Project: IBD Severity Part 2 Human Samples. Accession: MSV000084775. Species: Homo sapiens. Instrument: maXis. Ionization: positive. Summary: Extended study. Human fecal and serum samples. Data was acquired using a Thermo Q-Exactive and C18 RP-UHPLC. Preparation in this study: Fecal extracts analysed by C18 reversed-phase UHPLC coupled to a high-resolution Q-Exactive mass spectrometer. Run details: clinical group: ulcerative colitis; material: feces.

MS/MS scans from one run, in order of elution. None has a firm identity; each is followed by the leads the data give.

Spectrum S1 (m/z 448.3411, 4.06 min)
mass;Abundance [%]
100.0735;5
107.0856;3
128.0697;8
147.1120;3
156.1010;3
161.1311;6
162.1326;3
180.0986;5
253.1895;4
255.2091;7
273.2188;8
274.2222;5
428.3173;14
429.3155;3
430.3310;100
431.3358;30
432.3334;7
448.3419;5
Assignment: Composition C27H46NO4+; not identified further. A better scan would help confirm this.

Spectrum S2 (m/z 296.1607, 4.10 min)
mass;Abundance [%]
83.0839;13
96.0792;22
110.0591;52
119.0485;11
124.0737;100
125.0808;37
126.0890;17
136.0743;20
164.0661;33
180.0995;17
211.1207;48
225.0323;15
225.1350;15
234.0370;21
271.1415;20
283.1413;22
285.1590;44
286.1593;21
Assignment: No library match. Formula: undetermined. Fragments with one fitting formula: 83.0839 C6H11+.

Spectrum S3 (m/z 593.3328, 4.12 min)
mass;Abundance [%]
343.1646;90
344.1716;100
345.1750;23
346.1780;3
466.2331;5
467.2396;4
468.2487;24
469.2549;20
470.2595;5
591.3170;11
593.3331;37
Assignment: C33H45N4O6+; most likely C33H44N4O6 as [M+H]+. No structure assigned. Estimated probability 0.88.
Assigned peaks: 344.1716: C22H22N3O+; 466.2331: C31H32NO3+; 467.2396: C28H35O6+; 468.2487: C31H34NO3+; 469.2549: C28H37O6+; 593.3331: C33H45N4O6+ precursor
Ranked candidates for C33H44N4O6 [M+H]+: CCC1=C(C)C(=O)NC1CC1=NC(=Cc2[nH]c(CC3NC(=O)C(CC)C3C)c(C)c2CCC(=O)O)C(CCC(=O)O)=C1C (in silico) (0.12); CCC=C(C)C(Cc1[nH]c(C=C2N=C(CC3NC(=O)C(C)=C3CC)C(C)=C2CCC(=O)O)c(CCC(=O)O)c1C)NC=O (0.04); something else (0.84)

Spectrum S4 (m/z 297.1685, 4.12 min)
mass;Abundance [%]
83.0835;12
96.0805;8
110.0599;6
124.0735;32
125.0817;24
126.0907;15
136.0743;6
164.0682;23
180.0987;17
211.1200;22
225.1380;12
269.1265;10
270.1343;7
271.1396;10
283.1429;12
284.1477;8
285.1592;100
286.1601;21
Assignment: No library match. Formula: undetermined. Fragments with one fitting formula: 126.0907 C7H12NO+, 110.0599 C6H8NO+, 96.0805 C6H10N+.

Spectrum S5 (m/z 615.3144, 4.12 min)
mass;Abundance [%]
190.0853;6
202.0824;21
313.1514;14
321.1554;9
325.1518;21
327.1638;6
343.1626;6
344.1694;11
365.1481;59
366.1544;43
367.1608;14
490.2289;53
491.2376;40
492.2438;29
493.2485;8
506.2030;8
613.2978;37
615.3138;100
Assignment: Tentatively Urobilinogen, CCC1=C(C)C(Cc2[nH]c(Cc3[nH]c(CC4NC(=O)C(C)=C4CC)c(C)c3CCC(=O)O)c(CCC(=O)O)c2C)NC1=O (C33H44N4O6, [M+Na]+). Estimated probability 0.60.
Assigned peaks: 190.0853: C11H12NO2+; 202.0824: C10H13NNaO2+; 344.1694: C20H23N3NaO+; 366.1544: C22H21N3NaO+; 615.3138: C33H44N4NaO6+ precursor
Ranked candidates for C33H44N4O6 [M+Na]+: Urobilinogen, CCC1=C(C)C(Cc2[nH]c(Cc3[nH]c(CC4NC(=O)C(C)=C4CC)c(C)c3CCC(=O)O)c(CCC(=O)O)c2C)NC1=O (0.60); CCC1=C(C)C(Cc2[nH]c(Cc3[nH]c(CC4NC(=O)C(CC)=C4C)c(C)c3CCC(=O)O)c(CCC(=O)O)c2C)NC1=O (0.05); something else (0.35)

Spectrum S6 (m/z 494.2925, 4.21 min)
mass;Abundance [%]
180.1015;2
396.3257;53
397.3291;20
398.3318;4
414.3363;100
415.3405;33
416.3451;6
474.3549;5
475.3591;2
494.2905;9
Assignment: Tentative composition C27H44NO5S+. A better scan would help confirm this.

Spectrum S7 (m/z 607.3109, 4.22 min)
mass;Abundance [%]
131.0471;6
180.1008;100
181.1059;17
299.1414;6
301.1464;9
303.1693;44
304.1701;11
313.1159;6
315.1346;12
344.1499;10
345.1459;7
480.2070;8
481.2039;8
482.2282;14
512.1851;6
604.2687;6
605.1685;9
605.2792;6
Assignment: Tentative composition C33H43N4O7+. Estimated probability 0.54.
Assigned peaks: 131.0471: C9H7O+; 180.1008: C10H14NO2+; 299.1414: C22H19O+; 301.1464: C12H21N4O5+; 303.1693: C17H23N2O3+; 313.1159: C17H17N2O4+; 315.1346: C22H19O2+; 344.1499: C22H20N2O2+•; 345.1459: C23H21O3+; 480.2070: C26H30N3O6+; 481.2039: C25H29N4O6+; 482.2282: C31H32NO4+

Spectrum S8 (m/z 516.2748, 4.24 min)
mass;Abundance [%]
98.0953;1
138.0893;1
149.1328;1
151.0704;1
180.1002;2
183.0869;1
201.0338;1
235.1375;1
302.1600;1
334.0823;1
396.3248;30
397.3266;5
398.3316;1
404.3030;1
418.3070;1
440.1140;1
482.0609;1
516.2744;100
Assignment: Tentative composition C27H43NNaO5S+. This ion alone may not settle the call.

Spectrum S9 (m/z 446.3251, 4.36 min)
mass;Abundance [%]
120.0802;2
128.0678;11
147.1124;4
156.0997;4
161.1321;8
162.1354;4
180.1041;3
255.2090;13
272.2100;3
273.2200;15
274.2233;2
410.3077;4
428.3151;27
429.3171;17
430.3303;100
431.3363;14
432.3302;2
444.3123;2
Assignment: Composition C27H44NO4+; not identified further.

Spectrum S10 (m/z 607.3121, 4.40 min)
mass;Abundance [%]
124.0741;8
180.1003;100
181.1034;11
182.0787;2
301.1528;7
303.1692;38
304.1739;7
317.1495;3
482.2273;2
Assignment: Tentative composition C33H43N4O7+. Estimated probability 0.89.
Assigned peaks: 124.0741: C7H10NO+; 180.1003: C10H14NO2+; 301.1528: C17H21N2O3+; 303.1692: C17H23N2O3+

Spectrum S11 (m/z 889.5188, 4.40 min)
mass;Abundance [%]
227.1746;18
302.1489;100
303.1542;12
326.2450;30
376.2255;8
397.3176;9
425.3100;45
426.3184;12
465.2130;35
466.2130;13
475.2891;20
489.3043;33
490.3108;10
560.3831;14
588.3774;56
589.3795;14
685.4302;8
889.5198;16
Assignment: [M+H]+ of C47H68N8O9; a weak lead is CC(C)CC(N)C(=O)NC(CC(C)C)C(=O)NC(C(=O)NC(C(=O)NC(Cc1ccc(O)cc1)C(=O)N1CCCC1C(=O)NC(Cc1c[nH]c2ccccc12)C(=O)O)C(C)C)C(C)C or something close to it. Estimated probability 0.65.
Assigned peaks: 227.1746: C12H23N2O2+; 326.2450: C22H32NO+; 397.3176: C26H41N2O+; 889.5198: C47H69N8O9+ precursor
Ranked candidates for C47H68N8O9 [M+H]+: CC(C)CC(N)C(=O)NC(CC(C)C)C(=O)NC(C(=O)NC(C(=O)NC(Cc1ccc(O)cc1)C(=O)N1CCCC1C(=O)NC(Cc1c[nH]c2ccccc12)C(=O)O)C(C)C)C(C)C (0.65); something else (0.35)

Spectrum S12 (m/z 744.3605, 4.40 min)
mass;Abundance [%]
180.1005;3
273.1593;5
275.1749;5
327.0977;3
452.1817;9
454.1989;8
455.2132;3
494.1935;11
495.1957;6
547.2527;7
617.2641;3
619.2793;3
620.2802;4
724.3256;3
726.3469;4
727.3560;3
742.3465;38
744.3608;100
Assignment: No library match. Ranked ion formulas (unconfirmed): C45H50N3O7+ (score 0.11, explains 96%). Losses from the precursor: H2O to 726.3469.

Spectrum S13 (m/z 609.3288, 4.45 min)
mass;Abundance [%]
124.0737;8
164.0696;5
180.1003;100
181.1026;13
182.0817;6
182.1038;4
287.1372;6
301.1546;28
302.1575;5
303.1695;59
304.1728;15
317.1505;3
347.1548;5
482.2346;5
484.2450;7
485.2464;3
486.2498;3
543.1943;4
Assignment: C33H45N4O7+; most likely C33H44N4O7 as [M+H]+. No structure assigned. Estimated probability 0.83.
Assigned peaks: 124.0737: C7H10NO+; 164.0696: C9H10NO2+; 180.1003: C10H14NO2+; 287.1372: C16H19N2O3+; 484.2450: C31H34NO4+
Ranked candidates for C33H44N4O7 [M+H]+: CCC1=C(C)C(Cc2[nH]c(Cc3[nH]c(CC4NC(=O)C(C)=C4CCO)c(C)c3CCC(=O)O)c(CCC(=O)O)c2C)NC1=O (0.30); CC=C1C(=O)NC(Cc2[nH]c(Cc3[nH]c(=CC4NC(=O)C(C)C4CC)c(=CO)c3CCC(=O)O)c(CCC(=O)O)c2C)C1C (0.04); CCC1C(=O)NC(Cc2[nH]c(Cc3[nH]c(C=C4NC(=O)C(C)C4CC)c(C)c3CCC(=O)O)c(CCC(=O)O)c2C)C1=CO (0.04); something else (0.62)

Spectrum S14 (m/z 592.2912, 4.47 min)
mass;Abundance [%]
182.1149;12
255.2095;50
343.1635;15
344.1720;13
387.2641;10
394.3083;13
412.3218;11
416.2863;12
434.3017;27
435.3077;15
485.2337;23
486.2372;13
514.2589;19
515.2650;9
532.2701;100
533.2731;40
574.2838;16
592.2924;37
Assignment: C29H47NNaO8S+; most likely C29H47NO8S as [M+Na]+. No structure assigned. Estimated probability 0.83.
Assigned peaks: 182.1149: C10H16NO2+; 255.2095: C19H27+; 344.1720: C13H30NO7S+; 532.2701: C29H42NO6S+ loss of H5NaO2; 592.2924: C29H47NNaO8S+ precursor

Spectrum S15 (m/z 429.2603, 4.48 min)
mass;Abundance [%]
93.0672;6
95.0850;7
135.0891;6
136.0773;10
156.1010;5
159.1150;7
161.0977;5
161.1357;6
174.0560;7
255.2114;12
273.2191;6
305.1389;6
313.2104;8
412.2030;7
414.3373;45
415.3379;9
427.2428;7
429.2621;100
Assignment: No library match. Formula: undetermined. Fragments with one fitting formula: 159.1150 C12H15+, 156.1010 C8H14NO2+, 95.0850 C7H11+.

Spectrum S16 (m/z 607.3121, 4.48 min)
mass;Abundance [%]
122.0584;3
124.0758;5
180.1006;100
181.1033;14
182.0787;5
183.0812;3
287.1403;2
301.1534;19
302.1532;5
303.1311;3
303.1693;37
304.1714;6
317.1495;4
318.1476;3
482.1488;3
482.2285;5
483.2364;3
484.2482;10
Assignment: C33H43N4O7+; most likely C33H42N4O7 as [M+H]+. No structure assigned. Estimated probability 0.86.
Assigned peaks: 180.1006: C10H14NO2+; 182.0787: C9H12NO3+; 301.1534: C17H21N2O3+; 302.1532: C21H20NO+; 303.1693: C17H23N2O3+; 482.2285: C31H32NO4+

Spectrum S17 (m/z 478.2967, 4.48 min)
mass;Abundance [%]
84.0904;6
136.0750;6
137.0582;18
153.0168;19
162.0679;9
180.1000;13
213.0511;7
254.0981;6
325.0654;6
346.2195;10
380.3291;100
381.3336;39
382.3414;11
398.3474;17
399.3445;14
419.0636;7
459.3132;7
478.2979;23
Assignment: Tentative composition C27H44NO4S+. Estimated probability 0.56.
Assigned peaks: 136.0750: C8H10NO+; 137.0582: C8H9O2+; 153.0168: C7H5O4+; 180.1000: C10H14NO2+; 254.0981: C16H16NS+; 380.3291: C27H42N+ loss of H2O4S; 382.3414: C27H44N+ loss of O4S; 478.2979: C27H44NO4S+ precursor

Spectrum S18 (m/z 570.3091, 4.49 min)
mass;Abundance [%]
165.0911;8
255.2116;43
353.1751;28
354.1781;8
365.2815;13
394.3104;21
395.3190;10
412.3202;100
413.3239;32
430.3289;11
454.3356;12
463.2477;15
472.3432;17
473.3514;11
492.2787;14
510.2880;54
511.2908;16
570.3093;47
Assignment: C29H48NO8S+; most likely C29H47NO8S as [M+H]+. No structure assigned.

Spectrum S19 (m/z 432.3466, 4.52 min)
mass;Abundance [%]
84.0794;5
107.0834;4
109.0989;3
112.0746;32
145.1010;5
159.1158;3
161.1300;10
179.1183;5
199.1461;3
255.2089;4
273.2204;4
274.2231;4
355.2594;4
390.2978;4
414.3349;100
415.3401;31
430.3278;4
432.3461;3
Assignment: [M+H]+ of C27H45NO3; a weak lead is CC1CNC2C(C)C3C(CC4C5CCC6CC(O)CCC6(C)C5CCC43C)OC2(O)C1 or something close to it. Estimated probability 0.51.
Assigned peaks: 84.0794: C5H10N+; 112.0746: C6H10NO+; 145.1010: C11H13+; 161.1300: C12H17+; 255.2089: C19H27+; 355.2594: C24H35O2+ loss of C3H11NO; 414.3349: C27H44NO2+ loss of H2O; 432.3461: C27H46NO3+ precursor
Ranked candidates for C27H45NO3 [M+H]+: CC1CNC2C(C)C3C(CC4C5CCC6CC(O)CCC6(C)C5CCC43C)OC2(O)C1 (0.35); CC1CNC2(CC1O)OC1CC3C4CCC5CC(O)CCC5(C)C4CCC3(C)C1C2C (0.06); Peimine, CC1CCC2N(C1)CC1C3CC4C(CC(O)C5CC(O)CCC54C)C3CCC1C2(C)O (0.03); something else (0.56)

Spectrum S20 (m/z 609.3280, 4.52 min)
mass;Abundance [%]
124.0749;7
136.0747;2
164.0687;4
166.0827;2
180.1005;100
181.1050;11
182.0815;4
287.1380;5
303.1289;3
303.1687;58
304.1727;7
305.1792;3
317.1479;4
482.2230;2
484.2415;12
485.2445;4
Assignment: C33H45N4O7+; most likely C33H44N4O7 as [M+H]+. No structure assigned. Estimated probability 0.85.
Assigned peaks: 124.0749: C7H10NO+; 180.1005: C10H14NO2+; 287.1380: C16H19N2O3+; 303.1687: C17H23N2O3+
Ranked candidates for C33H44N4O7 [M+H]+: CCC1=C(C)C(Cc2[nH]c(Cc3[nH]c(CC4NC(=O)C(C)=C4CCO)c(C)c3CCC(=O)O)c(CCC(=O)O)c2C)NC1=O (0.30); CC=C1C(=O)NC(Cc2[nH]c(Cc3[nH]c(=CC4NC(=O)C(C)C4CC)c(=CO)c3CCC(=O)O)c(CCC(=O)O)c2C)C1C (0.04); CCC1C(=O)NC(Cc2[nH]c(Cc3[nH]c(C=C4NC(=O)C(C)C4CC)c(C)c3CCC(=O)O)c(CCC(=O)O)c2C)C1=CO (0.04); something else (0.62)

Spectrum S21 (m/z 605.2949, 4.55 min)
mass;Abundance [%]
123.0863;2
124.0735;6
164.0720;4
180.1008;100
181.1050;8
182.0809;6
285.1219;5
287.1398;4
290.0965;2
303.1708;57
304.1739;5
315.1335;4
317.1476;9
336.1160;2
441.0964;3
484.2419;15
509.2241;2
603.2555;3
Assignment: C33H41N4O7+; most likely C33H40N4O7 as [M+H]+. No structure assigned. Estimated probability 0.85.
Assigned peaks: 180.1008: C10H14NO2+; 285.1219: C16H17N2O3+; 287.1398: C21H19O+; 303.1708: C22H23O+; 317.1476: C17H21N2O4+

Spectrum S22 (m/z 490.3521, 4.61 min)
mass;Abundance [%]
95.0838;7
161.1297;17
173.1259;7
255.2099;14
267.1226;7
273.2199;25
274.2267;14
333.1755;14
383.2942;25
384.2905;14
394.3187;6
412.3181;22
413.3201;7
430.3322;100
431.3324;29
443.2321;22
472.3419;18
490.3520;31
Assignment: Composition C29H48NO5+; not identified further. A better scan would help confirm this.

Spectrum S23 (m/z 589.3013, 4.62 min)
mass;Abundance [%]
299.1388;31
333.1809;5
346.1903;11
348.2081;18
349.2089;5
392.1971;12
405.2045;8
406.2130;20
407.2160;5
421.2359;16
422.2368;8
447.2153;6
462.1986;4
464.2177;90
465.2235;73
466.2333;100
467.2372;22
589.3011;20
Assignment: C33H41N4O6+; most likely C33H40N4O6 as [M+H]+. No structure assigned. Class: Tetrapyrroles and derivatives. Estimated probability 0.87.
Assigned peaks: 333.1809: C23H25O2+; 348.2081: C15H30N3O6+; 392.1971: C28H26NO+; 405.2045: C26H29O4+; 406.2130: C29H28NO+; 462.1986: C26H28N3O5+; 464.2177: C31H30NO3+; 465.2235: C28H33O6+; 466.2333: C31H32NO3+; 589.3011: C33H41N4O6+ precursor
Ranked candidates for C33H40N4O6 [M+H]+: CC=C1C(=CC2=NC(=Cc3[nH]c(CC4NC(=O)C(CC)=C4C)c(C)c3CCC(=O)O)C(CCC(=O)O)=C2C)NC(=O)C1C (in silico) (0.13); something else (0.87)

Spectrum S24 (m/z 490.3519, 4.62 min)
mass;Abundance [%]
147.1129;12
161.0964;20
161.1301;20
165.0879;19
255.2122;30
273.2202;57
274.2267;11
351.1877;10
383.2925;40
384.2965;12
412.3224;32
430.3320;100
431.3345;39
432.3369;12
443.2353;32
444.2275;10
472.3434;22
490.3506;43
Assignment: Composition C29H48NO5+; not identified further. A better scan would help confirm this.

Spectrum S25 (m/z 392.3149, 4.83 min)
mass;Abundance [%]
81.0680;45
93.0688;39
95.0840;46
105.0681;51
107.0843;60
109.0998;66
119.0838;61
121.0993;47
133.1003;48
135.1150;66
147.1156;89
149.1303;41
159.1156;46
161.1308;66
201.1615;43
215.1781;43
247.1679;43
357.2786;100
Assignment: Composition C24H42NO3+; not identified further. Estimated probability 1.00.
Assigned peaks: 93.0688: C7H9+; 95.0840: C7H11+; 105.0681: C8H9+; 107.0843: C8H11+; 109.0998: C8H13+; 119.0838: C9H11+; 121.0993: C9H13+; 133.1003: C10H13+; 135.1150: C10H15+; 147.1156: C11H15+; 149.1303: C11H17+; 159.1156: C12H15+; 161.1308: C12H17+; 201.1615: C15H21+; 215.1781: C16H23+; 247.1679: C16H23O2+
